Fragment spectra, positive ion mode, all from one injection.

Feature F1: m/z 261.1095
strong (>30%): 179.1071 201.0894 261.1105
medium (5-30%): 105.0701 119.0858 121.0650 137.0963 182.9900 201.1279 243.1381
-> Fragments with one fitting formula: 137.0963 C9H13O+, 121.0650 C8H9O+, 119.0858 C9H11+, 105.0701 C8H9+. Observed at 7.0 min.

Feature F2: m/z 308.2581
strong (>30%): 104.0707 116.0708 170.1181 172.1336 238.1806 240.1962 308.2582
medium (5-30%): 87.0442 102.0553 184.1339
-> Fragments with one fitting formula: 172.1336 C9H18NO2+, 170.1181 C9H16NO2+, 116.0708 C5H10NO2+, 104.0707 C4H10NO2+, 102.0553 C4H8NO2+, 87.0442 C4H7O2+. Observed at 7.0 min.

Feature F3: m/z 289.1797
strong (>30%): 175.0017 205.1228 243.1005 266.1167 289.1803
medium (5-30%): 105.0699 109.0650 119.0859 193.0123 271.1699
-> Fragments with one fitting formula: 119.0859 C9H11+, 109.0650 C7H9O+, 105.0699 C8H9+. Observed at 7.0 min.

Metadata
Organism listed for the study: Pseudonitzschia
Instrument: Q-Exactive
Material: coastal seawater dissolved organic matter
Setting: coastal seawater site
Extract: unfiltered
Project: Pseudonitzschia Metabolomes
Repository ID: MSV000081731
